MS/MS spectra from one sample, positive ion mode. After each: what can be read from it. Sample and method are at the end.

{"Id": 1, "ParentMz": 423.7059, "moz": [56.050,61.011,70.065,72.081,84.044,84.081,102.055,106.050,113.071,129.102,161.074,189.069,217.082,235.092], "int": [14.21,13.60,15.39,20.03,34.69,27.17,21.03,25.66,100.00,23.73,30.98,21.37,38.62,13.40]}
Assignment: Small ions: 113.071 C5H9N2O+, 106.050 C3H8NO3+, 102.055 C4H8NO2+, 84.081 C5H10N+, 84.044 C4H6NO+, 72.081 C4H10N+, 70.065 C4H8N+, 56.050 C3H6N+. Commonly read as 84.081 (lysine or pipecolate immonium), 84.044 (glutamate or glutamine fragment), 70.065 (proline immonium), though other structures fit. No formula scored well. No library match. Retention time: 1.1 min.

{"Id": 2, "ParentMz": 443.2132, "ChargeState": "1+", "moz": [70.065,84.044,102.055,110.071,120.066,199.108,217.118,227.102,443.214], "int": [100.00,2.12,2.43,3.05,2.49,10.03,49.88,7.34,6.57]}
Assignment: Best ion formula, uncertain: C17H32N4NaO8+. This ion alone may not settle the call. Retention time: 1.1 min.
Peak formulas, by exact mass: 443.214 = precursor | 227.102 = C10H15N2O4+ | 217.118 = C9H17N2O4+ | 199.108 = C9H15N2O3+ | 70.065 = C4H8N+

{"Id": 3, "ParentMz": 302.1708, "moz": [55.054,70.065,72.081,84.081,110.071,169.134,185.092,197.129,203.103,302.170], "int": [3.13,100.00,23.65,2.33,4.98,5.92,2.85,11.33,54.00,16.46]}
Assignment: [M+H]+ of C13H23N3O5; a weak lead is Val-Pro-Ser, CC(C)C(N)C(=O)N1CCCC1C(=O)NC(CO)C(=O)O or something close to it. Likely class: Polypeptides. Retention time: 1.1 min.
Peak formulas, by exact mass: 302.170 = precursor | 203.103 = C8H15N2O4+ (C5H9NO lost) | 197.129 = C10H17N2O2+ (C3H7NO3 lost) | 169.134 = C9H17N2O+ (C4H7NO4 lost) | 110.071 = C5H8N3+ (C8H16O5 lost) | 72.081 = C4H10N+ | 70.065 = C4H8N+
Ranked candidates for C13H23N3O5 [M+H]+: Val-Pro-Ser, CC(C)C(N)C(=O)N1CCCC1C(=O)NC(CO)C(=O)O 0.58 | not listed 0.42

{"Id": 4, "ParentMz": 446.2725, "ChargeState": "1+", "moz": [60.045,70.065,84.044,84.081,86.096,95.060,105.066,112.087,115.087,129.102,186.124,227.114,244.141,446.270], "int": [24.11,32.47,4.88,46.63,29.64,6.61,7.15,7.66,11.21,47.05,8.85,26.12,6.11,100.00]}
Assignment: Small ions: 129.102 C6H13N2O+, 115.087 C5H11N2O+, 112.087 C5H10N3+, 105.066 C3H9N2O2+, 95.060 C5H7N2+, 86.096 C5H12N+, 84.081 C5H10N+, 84.044 C4H6NO+, 70.065 C4H8N+, 60.045 C2H6NO+. Commonly read as 86.096 (leucine or isoleucine immonium), 84.081 (lysine or pipecolate immonium), 70.065 (proline immonium), though other structures fit. No formula scored well. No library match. Retention time: 1.3 min.

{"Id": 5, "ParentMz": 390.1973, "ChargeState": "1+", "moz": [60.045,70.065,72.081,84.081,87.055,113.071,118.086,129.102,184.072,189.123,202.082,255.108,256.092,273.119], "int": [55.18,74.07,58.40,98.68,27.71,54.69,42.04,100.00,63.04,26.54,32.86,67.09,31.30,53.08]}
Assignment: Small ions: 118.086 C5H12NO2+, 113.071 C5H9N2O+, 87.055 C3H7N2O+, 84.081 C5H10N+, 72.081 C4H10N+, 70.065 C4H8N+, 60.045 C2H6NO+. Commonly read as 84.081 (lysine or pipecolate immonium), 70.065 (proline immonium), though other structures fit. Formula candidates: C15H28N5O7+ (score 0.33, explains 100%). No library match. Retention time: 1.3 min.

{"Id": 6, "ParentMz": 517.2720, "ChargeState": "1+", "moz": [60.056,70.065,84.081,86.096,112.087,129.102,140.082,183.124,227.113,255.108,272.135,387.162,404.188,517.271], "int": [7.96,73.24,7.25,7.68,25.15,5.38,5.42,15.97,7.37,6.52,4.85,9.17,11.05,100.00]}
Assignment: Small ions: 140.082 C6H10N3O+, 112.087 C5H10N3+, 86.096 C5H12N+, 84.081 C5H10N+, 70.065 C4H8N+. Commonly read as 70.065 (proline immonium), though other structures fit. Formula candidates: C19H41N4O12+ (score 0.21, explains 100%). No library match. Retention time: 1.4 min.

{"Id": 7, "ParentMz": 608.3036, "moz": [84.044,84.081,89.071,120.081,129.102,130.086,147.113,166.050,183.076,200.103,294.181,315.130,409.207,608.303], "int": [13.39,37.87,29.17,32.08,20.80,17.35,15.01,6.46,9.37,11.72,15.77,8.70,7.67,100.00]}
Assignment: [M+H]+ of C27H41N7O9; probably CC(N)C(=O)NC(CCC(N)=O)C(=O)NC(CC(=O)O)C(=O)NC(Cc1ccccc1)C(=O)NC(CCCCN)C(=O)O or a near isomer. Likely class: Peptidomimetics. Retention time: 1.5 min.
Peak formulas, by exact mass: 608.303 = precursor | 409.207 = C19H29N4O6+ (C8H13N3O3 lost) | 315.130 = C12H19N4O6+ | 294.181 = C15H24N3O3+ | 200.103 = C8H14N3O3+ | 183.076 = C8H11N2O3+ | 166.050 = C8H8NO3+ | 147.113 = C6H15N2O2+ | 130.086 = C6H12NO2+ | 129.102 = C6H13N2O+ | 120.081 = C8H10N+ | 89.071 = C3H9N2O+ | 84.081 = C5H10N+ | 84.044 = C4H6NO+
Ranked candidates for C27H41N7O9 [M+H]+: CC(N)C(=O)NC(CCC(N)=O)C(=O)NC(CC(=O)O)C(=O)NC(Cc1ccccc1)C(=O)NC(CCCCN)C(=O)O 0.74 | not listed 0.26

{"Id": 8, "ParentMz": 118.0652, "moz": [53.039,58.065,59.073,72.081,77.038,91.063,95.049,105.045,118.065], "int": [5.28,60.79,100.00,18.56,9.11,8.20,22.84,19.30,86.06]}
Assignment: Composition C8H8N+; not identified further. Retention time: 1.7 min.

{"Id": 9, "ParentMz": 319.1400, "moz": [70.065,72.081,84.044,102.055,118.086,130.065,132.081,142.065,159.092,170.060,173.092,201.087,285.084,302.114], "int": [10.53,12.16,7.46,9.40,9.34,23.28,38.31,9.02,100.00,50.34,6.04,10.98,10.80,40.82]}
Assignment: [M+H]+ of C15H18N4O4; probably Trp-Asn, NC(=O)CC(NC(=O)C(N)Cc1c[nH]c2ccccc12)C(=O)O or a near isomer. Likely class: Carboxylic acids and derivatives. Retention time: 1.7 min.
Peak formulas, by exact mass: 302.114 = C15H16N3O4+ (NH3 lost) | 201.087 = C8H13N2O4+ (C7H6N2 lost) | 173.092 = C7H13N2O3+ (C8H6N2O lost) | 170.060 = C11H8NO+ (C4H11N3O3 lost) | 159.092 = C10H11N2+ (C5H8N2O4 lost) | 142.065 = C10H8N+ (C5H11N3O4 lost) | 132.081 = C9H10N+ (C6H9N3O4 lost) | 130.065 = C9H8N+ (C6H11N3O4 lost) | 118.086 = C5H12NO2+ | 102.055 = C4H8NO2+ | 84.044 = C4H6NO+ | 72.081 = C4H10N+ | 70.065 = C4H8N+
Ranked candidates for C15H18N4O4 [M+H]+: Trp-Asn, NC(=O)CC(NC(=O)C(N)Cc1c[nH]c2ccccc12)C(=O)O 0.75 | not listed 0.25

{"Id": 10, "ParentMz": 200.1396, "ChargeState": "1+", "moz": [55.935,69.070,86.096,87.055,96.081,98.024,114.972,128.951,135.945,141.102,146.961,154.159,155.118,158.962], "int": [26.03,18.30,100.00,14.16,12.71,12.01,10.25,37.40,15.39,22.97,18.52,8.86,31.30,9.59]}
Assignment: Best ion formula, uncertain: C9H18N3O2+. The call may need more than this one scan. Retention time: 1.8 min.
Peak formulas, by exact mass: 155.118 = C8H15N2O+ (CH3NO lost) | 141.102 = C7H13N2O+ (C2H5NO lost) | 98.024 = C4H4NO2+ (C5H14N2 lost) | 96.081 = C6H10N+ (C3H8N2O2 lost) | 87.055 = C3H7N2O+ (C6H11NO lost) | 86.096 = C5H12N+ (C4H6N2O2 lost) | 69.070 = C5H9+ (C4H9N3O2 lost)

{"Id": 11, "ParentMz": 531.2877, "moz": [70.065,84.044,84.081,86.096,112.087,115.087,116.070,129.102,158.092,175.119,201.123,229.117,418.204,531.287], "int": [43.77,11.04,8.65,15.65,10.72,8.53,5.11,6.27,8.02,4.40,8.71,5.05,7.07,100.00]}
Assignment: Small ions: 158.092 C6H12N3O2+, 116.070 C5H10NO2+, 115.087 C5H11N2O+, 86.096 C5H12N+, 84.081 C5H10N+, 84.044 C4H6NO+, 70.065 C4H8N+. Commonly read as 86.096 (leucine or isoleucine immonium), 84.081 (lysine or pipecolate immonium), 84.044 (glutamate or glutamine fragment), though other structures fit. No formula scored well. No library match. Retention time: 1.8 min.

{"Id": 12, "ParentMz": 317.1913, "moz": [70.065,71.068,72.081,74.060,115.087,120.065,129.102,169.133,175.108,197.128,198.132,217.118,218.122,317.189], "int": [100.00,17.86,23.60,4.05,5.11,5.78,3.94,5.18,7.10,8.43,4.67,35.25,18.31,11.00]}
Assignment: Small ions: 115.087 C5H11N2O+, 72.081 C4H10N+, 70.065 C4H8N+. Commonly read as 70.065 (proline immonium), though other structures fit. No formula scored well. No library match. Retention time: 1.9 min.

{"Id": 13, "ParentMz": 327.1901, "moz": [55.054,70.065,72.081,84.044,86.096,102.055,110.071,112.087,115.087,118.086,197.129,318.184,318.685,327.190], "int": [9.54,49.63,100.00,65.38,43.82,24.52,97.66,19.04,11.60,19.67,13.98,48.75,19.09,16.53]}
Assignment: Small ions: 118.086 C5H12NO2+, 115.087 C5H11N2O+, 112.087 C5H10N3+, 102.055 C4H8NO2+, 86.096 C5H12N+, 84.044 C4H6NO+, 72.081 C4H10N+, 70.065 C4H8N+, 55.054 C4H7+. Commonly read as 86.096 (leucine or isoleucine immonium), 84.044 (glutamate or glutamine fragment), 70.065 (proline immonium), though other structures fit. No formula scored well. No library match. Retention time: 1.9 min.

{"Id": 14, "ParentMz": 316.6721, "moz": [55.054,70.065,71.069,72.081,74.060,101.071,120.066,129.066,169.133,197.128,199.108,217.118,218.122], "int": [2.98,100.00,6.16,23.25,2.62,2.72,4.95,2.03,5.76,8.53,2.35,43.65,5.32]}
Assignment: Small ions: 72.081 C4H10N+, 70.065 C4H8N+. Commonly read as 70.065 (proline immonium), though other structures fit. No formula scored well. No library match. Retention time: 1.9 min.

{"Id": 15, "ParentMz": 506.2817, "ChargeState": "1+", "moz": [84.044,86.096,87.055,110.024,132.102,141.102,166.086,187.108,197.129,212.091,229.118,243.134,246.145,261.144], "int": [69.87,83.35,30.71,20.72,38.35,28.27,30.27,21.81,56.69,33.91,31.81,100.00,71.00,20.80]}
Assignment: Best ion formula, uncertain: C21H40N5O9+. Retention time: 2.0 min.
Peak formulas, by exact mass: 261.144 = C11H21N2O5+ | 246.145 = C10H20N3O4+ | 243.134 = C11H19N2O4+ | 229.118 = C10H17N2O4+ | 212.091 = C10H14NO4+ | 197.129 = C10H17N2O2+ | 187.108 = C8H15N2O3+ | 166.086 = C9H12NO2+ | 141.102 = C7H13N2O+ | 132.102 = C6H14NO2+ | 110.024 = C5H4NO2+ | 87.055 = C3H7N2O+ | 86.096 = C5H12N+ | 84.044 = C4H6NO+

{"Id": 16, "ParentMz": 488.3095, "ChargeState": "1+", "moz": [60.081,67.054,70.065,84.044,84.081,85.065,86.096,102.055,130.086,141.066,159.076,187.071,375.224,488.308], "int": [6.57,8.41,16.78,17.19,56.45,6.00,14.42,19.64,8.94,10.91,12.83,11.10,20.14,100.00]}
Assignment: Small ions: 159.076 C6H11N2O3+, 141.066 C6H9N2O2+, 130.086 C6H12NO2+, 102.055 C4H8NO2+, 86.096 C5H12N+, 84.081 C5H10N+, 84.044 C4H6NO+, 70.065 C4H8N+, 67.054 C5H7+, 60.081 C3H10N+. Commonly read as 86.096 (leucine or isoleucine immonium), 84.081 (lysine or pipecolate immonium), 84.044 (glutamate or glutamine fragment), though other structures fit. No formula scored well. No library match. Retention time: 2.2 min.

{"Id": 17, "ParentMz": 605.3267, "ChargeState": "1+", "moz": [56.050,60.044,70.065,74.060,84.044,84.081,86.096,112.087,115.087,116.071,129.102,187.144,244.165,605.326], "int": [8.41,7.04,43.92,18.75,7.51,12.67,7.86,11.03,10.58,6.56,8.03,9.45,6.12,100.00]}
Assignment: Small ions: 116.071 C5H10NO2+, 115.087 C5H11N2O+, 86.096 C5H12N+, 84.081 C5H10N+, 84.044 C4H6NO+, 74.060 C3H8NO+, 70.065 C4H8N+, 60.044 C2H6NO+, 56.050 C3H6N+. Commonly read as 86.096 (leucine or isoleucine immonium), 84.081 (lysine or pipecolate immonium), 84.044 (glutamate or glutamine fragment), though other structures fit. No formula scored well. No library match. Retention time: 2.2 min.

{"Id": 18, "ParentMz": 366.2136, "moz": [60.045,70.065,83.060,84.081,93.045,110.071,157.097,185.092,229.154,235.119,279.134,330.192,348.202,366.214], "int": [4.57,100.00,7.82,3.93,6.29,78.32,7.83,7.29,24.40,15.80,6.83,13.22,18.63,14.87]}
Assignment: C17H28N5O4+; most likely C17H27N5O4 as [M+H]+. No structure assigned. Retention time: 2.2 min.
Peak formulas, by exact mass: 366.214 = precursor | 348.202 = C17H26N5O3+ (H2O lost) | 330.192 = C17H24N5O2+ (2 H2O lost) | 279.134 = C14H19N2O4+ (C3H9N3 lost) | 235.119 = C11H15N4O2+ (C6H13NO2 lost) | 229.154 = C11H21N2O3+ (C6H7N3O lost) | 185.092 = C8H13N2O3+ (C9H15N3O lost) | 157.097 = C7H13N2O2+ | 110.071 = C5H8N3+ | 93.045 = C5H5N2+ | 83.060 = C4H7N2+ | 70.065 = C4H8N+ | 60.045 = C2H6NO+
Ranked candidates for C17H27N5O4 [M+H]+: CC(C)CC(NC(=O)C1CCCN1C(=O)C(N)Cc1cnc[nH]1)C(=O)O 0.28 | CCC(C)C(NC(=O)C1CCCN1C(=O)C(N)Cc1cnc[nH]1)C(=O)O 0.17 | not listed 0.55

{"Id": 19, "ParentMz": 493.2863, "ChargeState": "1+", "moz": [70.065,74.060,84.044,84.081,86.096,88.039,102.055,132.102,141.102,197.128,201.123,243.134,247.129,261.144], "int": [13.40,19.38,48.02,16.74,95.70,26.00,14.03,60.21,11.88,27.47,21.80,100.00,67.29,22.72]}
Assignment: Small ions: 132.102 C6H14NO2+, 102.055 C4H8NO2+, 88.039 C3H6NO2+, 86.096 C5H12N+, 84.081 C5H10N+, 84.044 C4H6NO+, 74.060 C3H8NO+, 70.065 C4H8N+. Commonly read as 86.096 (leucine or isoleucine immonium), 84.081 (lysine or pipecolate immonium), 84.044 (glutamate or glutamine fragment), though other structures fit. Formula candidates: C21H41N4O9+ (score 0.13, explains 100%). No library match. Retention time: 2.5 min.

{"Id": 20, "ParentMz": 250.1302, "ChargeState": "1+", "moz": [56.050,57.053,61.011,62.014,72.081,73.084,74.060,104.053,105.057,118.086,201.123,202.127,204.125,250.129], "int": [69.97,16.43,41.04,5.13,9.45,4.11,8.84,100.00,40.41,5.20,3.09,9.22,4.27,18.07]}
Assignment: [M+H]+ of C10H20N2O3S; a weak lead is met-val, CSCCC(N)C(=O)NC(C(=O)O)C(C)C or something close to it. Likely class: Carboxylic acids and derivatives. The selected precursor is its M+1 isotope peak. Retention time: 2.5 min.

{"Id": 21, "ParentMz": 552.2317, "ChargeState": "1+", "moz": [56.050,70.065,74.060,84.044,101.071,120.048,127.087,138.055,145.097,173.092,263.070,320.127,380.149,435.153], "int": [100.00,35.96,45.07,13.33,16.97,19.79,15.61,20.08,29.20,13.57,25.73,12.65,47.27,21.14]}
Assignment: Small ions: 173.092 C7H13N2O3+, 145.097 C6H13N2O2+, 138.055 C7H8NO2+, 101.071 C4H9N2O+, 84.044 C4H6NO+, 74.060 C3H8NO+, 70.065 C4H8N+, 56.050 C3H6N+. Commonly read as 70.065 (proline immonium), though other structures fit. No formula scored well. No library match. Retention time: 2.6 min.

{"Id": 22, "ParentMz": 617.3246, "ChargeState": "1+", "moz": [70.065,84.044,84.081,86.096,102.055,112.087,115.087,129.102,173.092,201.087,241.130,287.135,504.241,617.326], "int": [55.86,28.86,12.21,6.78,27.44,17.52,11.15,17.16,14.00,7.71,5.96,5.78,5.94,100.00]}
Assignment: Small ions: 173.092 C7H13N2O3+, 115.087 C5H11N2O+, 102.055 C4H8NO2+, 86.096 C5H12N+, 84.081 C5H10N+, 84.044 C4H6NO+, 70.065 C4H8N+. Commonly read as 84.081 (lysine or pipecolate immonium), 84.044 (glutamate or glutamine fragment), 70.065 (proline immonium), though other structures fit. No formula scored well. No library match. Retention time: 2.7 min.

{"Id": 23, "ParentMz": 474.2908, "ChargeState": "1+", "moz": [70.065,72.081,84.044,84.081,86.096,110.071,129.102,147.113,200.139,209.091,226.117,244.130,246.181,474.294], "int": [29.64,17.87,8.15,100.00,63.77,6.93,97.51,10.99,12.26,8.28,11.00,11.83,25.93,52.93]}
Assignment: C21H40N5O7+; most likely C21H39N5O7 as [M+H]+. No structure assigned. Retention time: 2.7 min.
Peak formulas, by exact mass: 474.294 = precursor | 246.181 = C11H24N3O3+ | 244.130 = C10H18N3O4+ | 209.091 = C10H13N2O3+ | 200.139 = C9H18N3O2+ | 147.113 = C6H15N2O2+ | 129.102 = C6H13N2O+ | 110.071 = C5H8N3+ | 86.096 = C5H12N+ | 84.081 = C5H10N+ | 84.044 = C4H6NO+ | 72.081 = C4H10N+ | 70.065 = C4H8N+
Ranked candidates for C21H39N5O7 [M+H]+: CC(C)CC(N)C(=O)NC(CC(=O)O)C(=O)NC(CCCCN)C(=O)NC(C(=O)O)C(C)C (in silico) 0.05 | CC(C)CC(N)C(=O)NC(CC(=O)O)C(=O)NC(C(=O)NC(CCCCN)C(=O)O)C(C)C (in silico) 0.05 | not listed 0.90

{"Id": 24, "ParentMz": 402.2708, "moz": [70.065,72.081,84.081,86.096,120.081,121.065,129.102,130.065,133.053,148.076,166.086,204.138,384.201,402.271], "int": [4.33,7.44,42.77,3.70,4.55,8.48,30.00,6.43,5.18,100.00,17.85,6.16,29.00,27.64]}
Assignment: Small ions: 130.065 C9H8N+, 121.065 C8H9O+, 84.081 C5H10N+, 72.081 C4H10N+. Commonly read as 84.081 (lysine or pipecolate immonium), though other structures fit. No formula scored well. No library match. Retention time: 2.8 min.

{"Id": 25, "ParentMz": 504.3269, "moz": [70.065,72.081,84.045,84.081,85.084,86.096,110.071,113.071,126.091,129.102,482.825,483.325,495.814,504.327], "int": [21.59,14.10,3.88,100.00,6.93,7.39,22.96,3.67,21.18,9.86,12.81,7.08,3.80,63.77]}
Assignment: Small ions: 129.102 C6H13N2O+, 126.091 C7H12NO+, 86.096 C5H12N+, 84.081 C5H10N+, 72.081 C4H10N+, 70.065 C4H8N+. Commonly read as 84.081 (lysine or pipecolate immonium), 70.065 (proline immonium), though other structures fit. No formula scored well. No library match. Retention time: 2.8 min.

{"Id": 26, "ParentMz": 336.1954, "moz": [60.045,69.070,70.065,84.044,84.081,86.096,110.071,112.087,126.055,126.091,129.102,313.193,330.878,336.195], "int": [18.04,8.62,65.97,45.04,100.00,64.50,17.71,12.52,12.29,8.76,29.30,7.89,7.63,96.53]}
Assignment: Small ions: 129.102 C6H13N2O+, 126.091 C7H12NO+, 126.055 C6H8NO2+, 112.087 C5H10N3+, 86.096 C5H12N+, 84.081 C5H10N+, 84.044 C4H6NO+, 70.065 C4H8N+, 69.070 C5H9+, 60.045 C2H6NO+. Commonly read as 86.096 (leucine or isoleucine immonium), 84.081 (lysine or pipecolate immonium), 84.044 (glutamate or glutamine fragment), though other structures fit. Formula candidates: C14H30N3O4S+ (score 0.27, explains 93%). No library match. Retention time: 2.8 min.

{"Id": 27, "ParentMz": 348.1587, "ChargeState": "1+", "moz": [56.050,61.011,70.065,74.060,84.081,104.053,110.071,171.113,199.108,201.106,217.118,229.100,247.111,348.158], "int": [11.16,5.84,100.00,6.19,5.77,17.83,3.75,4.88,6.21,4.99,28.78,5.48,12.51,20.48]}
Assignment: [M+H]+ of C14H25N3O5S; a weak lead is Met-Pro-Thr, CSCCC(N)C(=O)N1CCCC1C(=O)NC(C(=O)O)C(C)O or something close to it. Likely class: Carboxylic acids and derivatives. Retention time: 2.8 min.
Peak formulas, by exact mass: 348.158 = precursor | 247.111 = C10H19N2O3S+ (C4H7NO2 lost) | 229.100 = C10H17N2O2S+ (C4H9NO3 lost) | 217.118 = C9H17N2O4+ (C5H9NOS lost) | 201.106 = C9H17N2OS+ (C5H9NO4 lost) | 199.108 = C9H15N2O3+ (C5H11NO2S lost) | 171.113 = C8H15N2O2+ (C6H11NO3S lost) | 104.053 = C4H10NS+ | 84.081 = C5H10N+ | 74.060 = C3H8NO+ | 70.065 = C4H8N+ | 61.011 = C2H5S+ | 56.050 = C3H6N+
Ranked candidates for C14H25N3O5S [M+H]+: Met-Pro-Thr, CSCCC(N)C(=O)N1CCCC1C(=O)NC(C(=O)O)C(C)O 0.41 | not listed 0.59

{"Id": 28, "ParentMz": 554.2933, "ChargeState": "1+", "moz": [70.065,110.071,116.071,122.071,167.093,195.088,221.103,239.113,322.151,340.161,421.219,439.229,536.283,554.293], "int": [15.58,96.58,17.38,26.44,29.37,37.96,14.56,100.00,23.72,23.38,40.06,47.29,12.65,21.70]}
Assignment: [M+H]+ of C24H39N7O8; a weak lead is CC(C)C(NC(=O)C(NC(=O)C(Cc1cnc[nH]1)NC(=O)C(N)C(C)O)C(C)O)C(=O)N1CCCC1C(=O)O or something close to it. Likely class: Polypeptides. Retention time: 2.8 min.
Peak formulas, by exact mass: 554.293 = precursor | 536.283 = C24H38N7O7+ (H2O lost) | 439.229 = C19H31N6O6+ (C5H9NO2 lost) | 421.219 = C19H29N6O5+ (C5H11NO3 lost) | 340.161 = C14H22N5O5+ | 221.103 = C10H13N4O2+ | 195.088 = C8H11N4O2+ | 167.093 = C7H11N4O+ | 122.071 = C6H8N3+ | 116.071 = C5H10NO2+ | 110.071 = C5H8N3+ | 70.065 = C4H8N+
Ranked candidates for C24H39N7O8 [M+H]+: CC(C)C(NC(=O)C(NC(=O)C(Cc1cnc[nH]1)NC(=O)C(N)C(C)O)C(C)O)C(=O)N1CCCC1C(=O)O 0.70 | not listed 0.30

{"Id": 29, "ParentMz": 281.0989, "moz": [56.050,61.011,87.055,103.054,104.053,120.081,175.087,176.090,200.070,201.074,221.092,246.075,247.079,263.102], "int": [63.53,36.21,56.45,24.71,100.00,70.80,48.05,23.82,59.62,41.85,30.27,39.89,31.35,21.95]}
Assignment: [M+H]+ of C10H20N2O3S2; probably H-met-met-oh, CSCCC(N)C(=O)NC(CCSC)C(=O)O or a near isomer. Likely class: Carboxylic acids and derivatives. Retention time: 2.9 min.
Peak formulas, by exact mass: 120.081 = C8H10N+ (C2H11NO3S2 lost) | 104.053 = C4H10NS+ (C6H11NO3S lost) | 103.054 = C8H7+ (C2H14N2O3S2 lost) | 87.055 = C3H7N2O+ (C7H14O2S2 lost) | 61.011 = C2H5S+ | 56.050 = C3H6N+
Ranked candidates for C10H20N2O3S2 [M+H]+: H-met-met-oh, CSCCC(N)C(=O)NC(CCSC)C(=O)O 0.77 | not listed 0.23

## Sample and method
Organism or sample type: Homo sapiens
Acquired on: Q Exactive
Clinical group: cystic fibrosis
Treatment: before Trikafta
Dataset: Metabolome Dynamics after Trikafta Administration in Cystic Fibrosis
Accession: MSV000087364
